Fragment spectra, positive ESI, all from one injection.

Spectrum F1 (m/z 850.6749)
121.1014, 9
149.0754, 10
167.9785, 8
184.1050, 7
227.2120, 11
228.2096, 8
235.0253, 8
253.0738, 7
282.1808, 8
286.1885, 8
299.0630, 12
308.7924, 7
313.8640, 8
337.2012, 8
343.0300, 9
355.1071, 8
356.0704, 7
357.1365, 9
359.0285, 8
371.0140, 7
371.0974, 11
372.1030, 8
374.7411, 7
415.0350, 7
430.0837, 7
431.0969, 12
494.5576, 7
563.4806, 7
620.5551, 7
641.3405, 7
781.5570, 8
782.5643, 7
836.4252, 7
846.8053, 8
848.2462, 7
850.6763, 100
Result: Best ion formula, uncertain: C48H93NNaO9+. This ion alone may not settle the call. It comes off at 11.9 min.

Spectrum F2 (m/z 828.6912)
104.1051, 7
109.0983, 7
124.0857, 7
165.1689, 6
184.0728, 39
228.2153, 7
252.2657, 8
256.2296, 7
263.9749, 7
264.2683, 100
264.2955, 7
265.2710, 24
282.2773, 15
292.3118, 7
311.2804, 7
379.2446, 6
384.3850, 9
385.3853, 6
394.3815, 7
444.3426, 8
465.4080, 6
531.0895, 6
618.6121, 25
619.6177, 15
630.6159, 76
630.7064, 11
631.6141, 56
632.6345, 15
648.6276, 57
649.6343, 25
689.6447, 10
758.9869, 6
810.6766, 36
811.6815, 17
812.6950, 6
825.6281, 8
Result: Neutral losses: H2O to 810.6766, C6H12O6 to 648.6276. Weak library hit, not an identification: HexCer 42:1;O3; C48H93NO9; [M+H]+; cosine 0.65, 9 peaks. It comes off at 11.9 min.

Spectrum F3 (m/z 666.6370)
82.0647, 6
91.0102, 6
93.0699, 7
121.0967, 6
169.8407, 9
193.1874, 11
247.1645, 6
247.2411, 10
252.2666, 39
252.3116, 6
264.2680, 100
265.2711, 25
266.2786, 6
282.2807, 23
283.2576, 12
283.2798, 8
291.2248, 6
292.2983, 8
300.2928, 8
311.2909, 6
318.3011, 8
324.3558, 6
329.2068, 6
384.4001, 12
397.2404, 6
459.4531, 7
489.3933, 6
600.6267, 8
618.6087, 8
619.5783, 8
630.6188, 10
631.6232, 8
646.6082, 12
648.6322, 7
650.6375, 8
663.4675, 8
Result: C42H84NO4+; most likely C42H83NO4 as [M+H]+. No structure assigned. Class: Sphingolipids. It comes off at 12.0 min.
Assigned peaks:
  m/z 82.0647 C5H8N+
  m/z 93.0699 C7H9+
  m/z 247.2411 C18H31+
  m/z 252.2666 C17H34N+
  m/z 292.2983 C20H38N+
  m/z 318.3011 C18H40NO3+
  m/z 630.6188 C42H80NO2+
  m/z 648.6322 C42H82NO3+

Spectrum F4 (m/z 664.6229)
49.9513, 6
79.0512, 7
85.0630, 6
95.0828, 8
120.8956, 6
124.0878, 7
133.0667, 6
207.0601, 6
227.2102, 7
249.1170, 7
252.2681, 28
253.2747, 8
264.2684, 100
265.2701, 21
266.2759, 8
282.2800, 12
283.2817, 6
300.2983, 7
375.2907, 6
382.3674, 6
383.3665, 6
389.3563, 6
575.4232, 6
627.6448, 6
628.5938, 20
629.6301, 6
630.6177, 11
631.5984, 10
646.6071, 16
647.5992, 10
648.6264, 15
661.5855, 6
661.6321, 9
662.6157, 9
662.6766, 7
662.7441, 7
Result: C42H82NO4+; most likely C42H81NO4 as [M+H]+. No structure assigned. It comes off at 12.1 min.
Assigned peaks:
  m/z 252.2681 C17H34N+
  m/z 282.2800 C18H36NO+
  m/z 382.3674 C24H48NO2+
  m/z 647.5992 C42H79O4+

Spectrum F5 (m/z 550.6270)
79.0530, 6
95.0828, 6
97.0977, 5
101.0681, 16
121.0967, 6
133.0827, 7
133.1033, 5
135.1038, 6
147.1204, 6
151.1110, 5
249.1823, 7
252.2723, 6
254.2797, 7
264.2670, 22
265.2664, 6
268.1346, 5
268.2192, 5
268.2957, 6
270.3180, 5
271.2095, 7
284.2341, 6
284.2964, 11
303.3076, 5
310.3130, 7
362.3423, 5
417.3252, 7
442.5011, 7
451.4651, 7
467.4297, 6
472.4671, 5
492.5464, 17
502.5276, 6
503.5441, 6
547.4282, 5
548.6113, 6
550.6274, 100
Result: Best ion formula, uncertain: C38H80N+. It comes off at 12.1 min.

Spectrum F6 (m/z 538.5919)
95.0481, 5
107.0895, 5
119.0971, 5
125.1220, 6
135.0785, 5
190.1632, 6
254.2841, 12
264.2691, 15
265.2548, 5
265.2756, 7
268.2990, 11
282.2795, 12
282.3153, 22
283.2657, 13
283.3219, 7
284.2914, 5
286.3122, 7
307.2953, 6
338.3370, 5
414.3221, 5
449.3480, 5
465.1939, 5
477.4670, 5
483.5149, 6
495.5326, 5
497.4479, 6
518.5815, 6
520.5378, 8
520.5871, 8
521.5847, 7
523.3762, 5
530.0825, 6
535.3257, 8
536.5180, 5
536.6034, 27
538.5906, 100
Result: Best ion formula, uncertain: C36H76NO+. A better scan would help confirm this. It comes off at 12.1 min.

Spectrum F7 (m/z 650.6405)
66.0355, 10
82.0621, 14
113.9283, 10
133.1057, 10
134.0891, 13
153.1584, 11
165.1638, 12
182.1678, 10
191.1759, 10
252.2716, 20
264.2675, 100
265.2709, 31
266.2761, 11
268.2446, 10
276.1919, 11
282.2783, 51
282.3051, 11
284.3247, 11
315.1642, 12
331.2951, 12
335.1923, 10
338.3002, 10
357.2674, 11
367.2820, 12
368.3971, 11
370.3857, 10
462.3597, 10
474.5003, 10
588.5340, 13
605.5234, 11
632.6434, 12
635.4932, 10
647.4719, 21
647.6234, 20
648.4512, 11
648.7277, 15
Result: Composition C42H84NO3+; not identified further. A better scan would help confirm this. Much of the strong signal is not assigned to this ion. It comes off at 12.2 min.

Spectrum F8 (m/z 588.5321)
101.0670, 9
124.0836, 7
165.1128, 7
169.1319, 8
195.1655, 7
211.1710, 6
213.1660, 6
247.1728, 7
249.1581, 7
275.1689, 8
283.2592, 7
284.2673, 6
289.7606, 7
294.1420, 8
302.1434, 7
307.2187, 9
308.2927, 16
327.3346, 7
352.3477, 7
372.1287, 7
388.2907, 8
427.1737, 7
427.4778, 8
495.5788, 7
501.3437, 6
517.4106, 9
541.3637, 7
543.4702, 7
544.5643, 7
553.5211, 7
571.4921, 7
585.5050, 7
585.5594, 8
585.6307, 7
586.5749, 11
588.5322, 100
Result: Best ion formula, uncertain: C36H71NNaO3+. This ion alone may not settle the call. It comes off at 12.3 min.

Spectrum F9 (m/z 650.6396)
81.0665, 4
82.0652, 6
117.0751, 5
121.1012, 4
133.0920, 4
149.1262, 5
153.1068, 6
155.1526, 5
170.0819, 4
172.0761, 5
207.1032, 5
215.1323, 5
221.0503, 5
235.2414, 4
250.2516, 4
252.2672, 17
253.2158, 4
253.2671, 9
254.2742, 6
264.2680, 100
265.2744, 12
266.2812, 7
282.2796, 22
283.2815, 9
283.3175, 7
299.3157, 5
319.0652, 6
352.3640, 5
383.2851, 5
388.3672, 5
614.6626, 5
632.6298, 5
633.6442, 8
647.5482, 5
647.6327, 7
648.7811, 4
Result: C42H84NO3+; most likely C42H83NO3 as [M+H]+. No structure assigned. A better scan would help confirm this. It comes off at 12.6 min.
Assigned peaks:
  m/z 82.0652 C5H8N+
  m/z 121.1012 C9H13+
  m/z 235.2414 C17H31+
  m/z 250.2516 C17H32N+
  m/z 252.2672 C17H34N+
  m/z 253.2158 C16H29O2+
  m/z 282.2796 C18H36NO+
  m/z 632.6298 C42H82NO2+

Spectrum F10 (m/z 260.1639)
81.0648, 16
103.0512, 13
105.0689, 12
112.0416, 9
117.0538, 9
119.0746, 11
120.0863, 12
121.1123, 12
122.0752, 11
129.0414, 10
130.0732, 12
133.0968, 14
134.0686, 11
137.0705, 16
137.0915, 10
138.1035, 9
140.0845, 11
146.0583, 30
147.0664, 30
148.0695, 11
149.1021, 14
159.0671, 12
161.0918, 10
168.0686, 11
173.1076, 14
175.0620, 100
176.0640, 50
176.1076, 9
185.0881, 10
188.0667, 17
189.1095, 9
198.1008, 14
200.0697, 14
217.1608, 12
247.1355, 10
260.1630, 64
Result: Tentatively 2-heptyl-3-hydroxy-4(1H)-Quinolone, CCCCCCCc1nc2ccccc2c(O)c1O or a related isomer (C16H21NO2, [M+H]+). Much of the strong signal is not assigned to this ion. It comes off at 12.7 min.

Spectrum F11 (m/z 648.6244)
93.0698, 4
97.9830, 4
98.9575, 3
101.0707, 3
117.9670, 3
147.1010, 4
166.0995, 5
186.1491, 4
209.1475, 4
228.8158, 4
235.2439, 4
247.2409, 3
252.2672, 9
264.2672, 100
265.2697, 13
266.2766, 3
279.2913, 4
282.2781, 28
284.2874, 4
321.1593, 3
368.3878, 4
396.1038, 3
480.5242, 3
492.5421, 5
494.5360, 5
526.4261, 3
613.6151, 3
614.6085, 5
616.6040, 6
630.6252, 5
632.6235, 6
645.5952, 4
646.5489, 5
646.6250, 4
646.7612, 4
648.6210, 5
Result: C42H82NO3+; most likely C42H81NO3 as [M+H]+. No structure assigned. A better scan would help confirm this. It comes off at 13.0 min.
Assigned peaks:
  m/z 252.2672 C17H34N+
  m/z 282.2781 C18H36NO+
  m/z 616.6040 C41H78NO2+
  m/z 648.6210 C42H82NO3+ precursor

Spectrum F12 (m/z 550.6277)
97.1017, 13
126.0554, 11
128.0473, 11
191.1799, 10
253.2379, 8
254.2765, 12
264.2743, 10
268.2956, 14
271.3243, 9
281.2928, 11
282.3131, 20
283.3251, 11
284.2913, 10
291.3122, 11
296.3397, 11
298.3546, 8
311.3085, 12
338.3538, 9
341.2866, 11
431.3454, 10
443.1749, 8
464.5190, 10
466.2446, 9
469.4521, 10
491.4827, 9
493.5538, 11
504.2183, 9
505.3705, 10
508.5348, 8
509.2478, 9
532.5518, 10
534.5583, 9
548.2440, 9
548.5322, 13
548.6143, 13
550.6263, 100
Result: Best ion formula, uncertain: C38H80N+. It comes off at 13.0 min.

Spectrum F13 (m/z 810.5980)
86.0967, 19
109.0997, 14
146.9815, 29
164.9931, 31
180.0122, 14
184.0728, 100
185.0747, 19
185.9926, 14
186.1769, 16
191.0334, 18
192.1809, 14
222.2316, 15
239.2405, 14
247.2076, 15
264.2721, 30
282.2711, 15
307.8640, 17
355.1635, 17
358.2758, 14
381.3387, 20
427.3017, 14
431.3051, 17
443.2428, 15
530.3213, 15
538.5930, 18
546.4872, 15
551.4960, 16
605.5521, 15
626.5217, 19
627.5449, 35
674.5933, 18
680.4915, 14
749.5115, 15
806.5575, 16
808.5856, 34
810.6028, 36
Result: C46H85NO8P+; most likely C46H84NO8P as [M+H]+. No structure assigned. It comes off at 13.1 min.

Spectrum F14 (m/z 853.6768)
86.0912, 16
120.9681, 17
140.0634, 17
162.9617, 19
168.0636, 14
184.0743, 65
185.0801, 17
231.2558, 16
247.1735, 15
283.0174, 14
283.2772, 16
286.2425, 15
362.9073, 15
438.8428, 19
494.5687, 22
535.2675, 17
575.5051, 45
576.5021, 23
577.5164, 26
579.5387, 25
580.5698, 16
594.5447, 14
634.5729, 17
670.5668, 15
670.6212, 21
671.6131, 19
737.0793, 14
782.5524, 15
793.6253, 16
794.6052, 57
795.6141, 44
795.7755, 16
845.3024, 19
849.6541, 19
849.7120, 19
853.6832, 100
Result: Best ion formula, uncertain: C49H94N2O7P+. A better scan would help confirm this. It comes off at 13.2 min.

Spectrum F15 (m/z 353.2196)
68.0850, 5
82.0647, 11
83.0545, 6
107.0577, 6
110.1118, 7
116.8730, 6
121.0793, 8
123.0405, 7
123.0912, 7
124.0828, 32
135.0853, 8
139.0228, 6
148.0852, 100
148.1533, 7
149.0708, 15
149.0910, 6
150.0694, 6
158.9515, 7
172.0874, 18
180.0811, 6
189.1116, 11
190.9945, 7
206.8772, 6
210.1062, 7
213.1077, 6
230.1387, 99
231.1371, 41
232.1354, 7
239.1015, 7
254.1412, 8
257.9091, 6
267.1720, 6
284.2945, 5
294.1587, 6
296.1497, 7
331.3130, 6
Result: Fragments with one fitting formula: 123.0912 C7H11N2+, 82.0647 C5H8N+. It comes off at 13.3 min.

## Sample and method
Acquired on: maXis
This injection: run type: blank
Study: WinCF pH Experiments
